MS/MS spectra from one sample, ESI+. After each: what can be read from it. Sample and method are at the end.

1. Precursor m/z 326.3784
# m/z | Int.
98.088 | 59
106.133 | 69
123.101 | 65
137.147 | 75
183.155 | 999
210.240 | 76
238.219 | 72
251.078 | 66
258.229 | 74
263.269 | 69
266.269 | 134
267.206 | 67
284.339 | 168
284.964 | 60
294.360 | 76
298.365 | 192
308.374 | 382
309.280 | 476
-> Best ion formula, uncertain: C22H48N+. Some main peaks are unassigned, so the spectrum may be mixed. RT = 8.2 min

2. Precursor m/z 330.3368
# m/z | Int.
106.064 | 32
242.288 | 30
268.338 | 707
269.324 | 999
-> Best ion formula, uncertain: C20H44NO2+. This scan alone may not settle the call. Some main peaks are unassigned, so the spectrum may be mixed. RT = 8.2 min

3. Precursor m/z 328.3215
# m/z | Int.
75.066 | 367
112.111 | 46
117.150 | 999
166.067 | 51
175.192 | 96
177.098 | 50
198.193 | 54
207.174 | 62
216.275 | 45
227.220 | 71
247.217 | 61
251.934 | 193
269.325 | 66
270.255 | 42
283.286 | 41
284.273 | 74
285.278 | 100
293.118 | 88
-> Best ion formula, uncertain: C20H42NO2+. Some main peaks are unassigned, so the spectrum may be mixed. RT = 8.6 min

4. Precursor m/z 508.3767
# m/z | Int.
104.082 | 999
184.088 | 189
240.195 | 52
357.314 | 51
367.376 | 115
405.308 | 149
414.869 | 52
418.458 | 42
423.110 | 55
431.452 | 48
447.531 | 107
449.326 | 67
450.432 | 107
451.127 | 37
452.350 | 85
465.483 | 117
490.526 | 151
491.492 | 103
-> Best ion formula, uncertain: C26H55NO6P+. RT = 8.6 min

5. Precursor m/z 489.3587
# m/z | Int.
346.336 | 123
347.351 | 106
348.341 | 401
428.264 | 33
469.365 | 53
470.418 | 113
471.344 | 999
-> Composition C30H49O5+; not identified further. This scan alone may not settle the call. RT = 8.1 min

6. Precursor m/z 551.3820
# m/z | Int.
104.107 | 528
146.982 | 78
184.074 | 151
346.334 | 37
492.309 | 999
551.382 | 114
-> Best ion formula, uncertain: C32H52N2NaO4+. This ion alone may not settle the call. Confidence 0.76. RT = 7.8 min

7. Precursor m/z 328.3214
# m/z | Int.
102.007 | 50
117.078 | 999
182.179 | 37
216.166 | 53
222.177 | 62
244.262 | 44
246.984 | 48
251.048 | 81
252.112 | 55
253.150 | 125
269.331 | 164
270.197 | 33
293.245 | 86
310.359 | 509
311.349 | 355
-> Composition C20H42NO2+; not identified further. RT = 8.3 min

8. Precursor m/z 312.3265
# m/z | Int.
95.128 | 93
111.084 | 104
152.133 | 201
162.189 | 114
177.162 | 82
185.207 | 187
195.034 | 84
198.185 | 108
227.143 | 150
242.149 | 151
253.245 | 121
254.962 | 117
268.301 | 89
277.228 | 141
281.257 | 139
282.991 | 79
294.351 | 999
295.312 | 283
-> Main product ions: 268.301 C18H38N+, 198.185 C12H24NO+. Best ion formula, uncertain: C20H42NO+. Some main peaks are unassigned, so the spectrum may be mixed. RT = 8.4 min

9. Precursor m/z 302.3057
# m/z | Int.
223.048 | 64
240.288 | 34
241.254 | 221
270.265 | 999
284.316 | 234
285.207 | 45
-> Best ion formula, uncertain: C18H40NO2+. Some main peaks are unassigned, so the spectrum may be mixed. RT = 8.5 min

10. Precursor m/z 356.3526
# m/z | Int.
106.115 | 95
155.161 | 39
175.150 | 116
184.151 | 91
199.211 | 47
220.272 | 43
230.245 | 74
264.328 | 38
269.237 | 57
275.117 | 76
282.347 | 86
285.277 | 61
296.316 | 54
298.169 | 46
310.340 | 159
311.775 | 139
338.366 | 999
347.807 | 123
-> Best ion formula, uncertain: C22H46NO2+. Some main peaks are unassigned, so the spectrum may be mixed. RT = 8.3 min

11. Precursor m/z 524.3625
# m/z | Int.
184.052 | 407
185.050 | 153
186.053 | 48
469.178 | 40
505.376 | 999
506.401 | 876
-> Composition C26H53NO7P+; not identified further. What was isolated is the M+2 isotope of that ion. RT = 8.0 min

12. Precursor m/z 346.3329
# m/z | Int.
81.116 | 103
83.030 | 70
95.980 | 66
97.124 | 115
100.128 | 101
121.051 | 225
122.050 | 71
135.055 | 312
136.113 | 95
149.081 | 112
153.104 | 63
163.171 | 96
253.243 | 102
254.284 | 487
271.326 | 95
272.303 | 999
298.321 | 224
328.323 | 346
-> Best ion formula, uncertain: C20H44NO3+. This ion alone may not settle the call. Some main peaks are unassigned, so the spectrum may be mixed. RT = 7.8 min

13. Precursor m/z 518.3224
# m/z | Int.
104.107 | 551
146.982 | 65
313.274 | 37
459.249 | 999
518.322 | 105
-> Fragment formulas: 459.249 C21H41NaO7P+, 146.982 C2H5NaO4P+, 104.107 C5H14NO+. Probably LPC 16:0, C24H50NO7P, as [M+Na]+. Confidence 0.73. RT = 7.7 min

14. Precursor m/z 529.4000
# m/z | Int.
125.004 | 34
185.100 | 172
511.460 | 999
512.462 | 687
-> Best ion formula, uncertain: C32H53N2O4+. This scan alone may not settle the call. Some main peaks are unassigned, so the spectrum may be mixed. RT = 7.7 min

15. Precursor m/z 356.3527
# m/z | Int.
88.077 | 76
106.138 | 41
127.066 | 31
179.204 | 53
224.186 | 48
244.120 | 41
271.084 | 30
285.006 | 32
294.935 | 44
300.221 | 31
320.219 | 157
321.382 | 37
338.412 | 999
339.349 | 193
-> Composition C22H46NO2+; not identified further. Some main peaks are unassigned, so the spectrum may be mixed. RT = 8.6 min

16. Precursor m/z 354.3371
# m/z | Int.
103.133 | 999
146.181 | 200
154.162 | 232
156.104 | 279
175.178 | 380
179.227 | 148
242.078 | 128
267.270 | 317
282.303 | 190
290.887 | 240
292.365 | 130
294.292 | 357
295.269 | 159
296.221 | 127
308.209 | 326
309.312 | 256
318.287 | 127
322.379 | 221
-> Best ion formula, uncertain: C22H44NO2+. Some main peaks are unassigned, so the spectrum may be mixed. RT = 7.8 min

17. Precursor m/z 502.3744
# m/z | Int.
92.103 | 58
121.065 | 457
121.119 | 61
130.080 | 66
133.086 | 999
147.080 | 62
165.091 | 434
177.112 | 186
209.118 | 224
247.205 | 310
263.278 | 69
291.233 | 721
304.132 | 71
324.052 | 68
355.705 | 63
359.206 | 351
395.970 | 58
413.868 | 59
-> Assigned ions: 359.206 C18H31O7+, 209.118 C12H17O3+, 165.091 C10H13O2+, 147.080 C10H11O+, 121.065 C8H9O+. Tentatively CCCCCCCCCc1ccc(OCCOCCOCCOCCOCCOCCO)cc1 or a related isomer (C27H48O7, [M+NH4]+). Class: Benzene and substituted derivatives. Confidence 0.51. RT = 8.6 min.
Possible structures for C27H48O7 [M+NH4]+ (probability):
  CCCCCCCCCc1ccc(OCCOCCOCCOCCOCCOCCO)cc1 (37%)
  CCCCCCC(C)(C)c1ccc(OCCOCCOCCOCCOCCOCCO)cc1 (29%)
  CCC(C)CCC(CC)c1ccc(OCCOCCOCCOCCOCCOCCO)cc1 (4%)
  not listed (30%)

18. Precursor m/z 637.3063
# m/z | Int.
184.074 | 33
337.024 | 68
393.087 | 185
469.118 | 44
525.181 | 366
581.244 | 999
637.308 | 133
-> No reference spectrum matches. Candidate ion formulas, none certain: C28H46N4NaO11+ (score 0.34, explains 97%). Neutral losses: C4H8 to 581.244. RT = 8.1 min

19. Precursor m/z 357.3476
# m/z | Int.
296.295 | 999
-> Likely formula C21H44N2O2 ([M+H]+, ion C21H45N2O2+). This scan alone may not settle the call. Confidence 0.91. RT = 8.2 min.
Possible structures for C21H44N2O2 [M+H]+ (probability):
  3-(hexadecanoylamino)-N,N-dimethylpropan-1-amine oxide, CCCCCCCCCCCCCCCC(=O)NCCC[N+](C)(C)[O-] (45%)
  not listed (55%)

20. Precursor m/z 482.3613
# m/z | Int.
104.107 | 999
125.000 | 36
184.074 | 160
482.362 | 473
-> Probably LPC O-16:0, C24H52NO6P, as [M+H]+. Confidence 0.84. RT = 8.4 min

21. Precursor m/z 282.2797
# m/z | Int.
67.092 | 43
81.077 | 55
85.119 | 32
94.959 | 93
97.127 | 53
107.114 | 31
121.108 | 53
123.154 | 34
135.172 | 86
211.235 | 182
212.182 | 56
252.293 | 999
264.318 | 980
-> Best ion formula, uncertain: C18H36NO+. This scan alone may not settle the call. Some main peaks are unassigned, so the spectrum may be mixed. RT = 8.5 min

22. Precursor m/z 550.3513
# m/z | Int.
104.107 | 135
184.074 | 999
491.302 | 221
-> Peaks explained: 184.074 C5H15NO4P+, 104.107 C5H14NO+. Likely formula C27H52NO8P ([M+H]+, ion C27H53NO8P+). Class: Glycerophospholipids. Confidence 0.85. RT = 7.9 min.
Possible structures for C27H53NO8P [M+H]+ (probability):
  CCCCCCCCC=CCCCCCCCC(=O)OCC(COP(=O)(O)OCC[N+](C)(C)C)OC=O (18%)
  CCCCCCCCC=CCCCCCCCC(=O)OC(COC=O)COP(=O)(O)OCC[N+](C)(C)C (6%)
  not listed (76%)

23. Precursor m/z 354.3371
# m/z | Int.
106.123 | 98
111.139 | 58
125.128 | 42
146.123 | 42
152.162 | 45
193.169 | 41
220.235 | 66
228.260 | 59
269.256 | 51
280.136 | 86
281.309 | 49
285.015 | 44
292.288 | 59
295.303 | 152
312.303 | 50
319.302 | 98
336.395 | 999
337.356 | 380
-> Best ion formula, uncertain: C22H44NO2+. Some main peaks are unassigned, so the spectrum may be mixed. RT = 8.6 min

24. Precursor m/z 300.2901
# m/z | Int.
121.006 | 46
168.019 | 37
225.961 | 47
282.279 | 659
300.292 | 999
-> A weak lead: SPB 18:1;O2, C18H37NO2, [M+H]+. Confidence 0.52. RT = 8.5 min

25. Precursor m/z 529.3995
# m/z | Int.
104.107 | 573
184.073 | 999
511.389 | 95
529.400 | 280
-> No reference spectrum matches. Candidate ion formulas, none certain: C32H53N2O4+ (score 0.74, explains 82%). Top candidate: [M+H]+ of C32H52N2O4. Low-mass fragments fit 104.107 C5H14NO+. RT = 8.1 min

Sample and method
Sample origin: Homo sapiens
Instrument: LTQ Orbitrap Velos
Strain: HEK293T
Material: cells
Treatment: viral protein NSP1 plasmid
Time: 48 h
Title: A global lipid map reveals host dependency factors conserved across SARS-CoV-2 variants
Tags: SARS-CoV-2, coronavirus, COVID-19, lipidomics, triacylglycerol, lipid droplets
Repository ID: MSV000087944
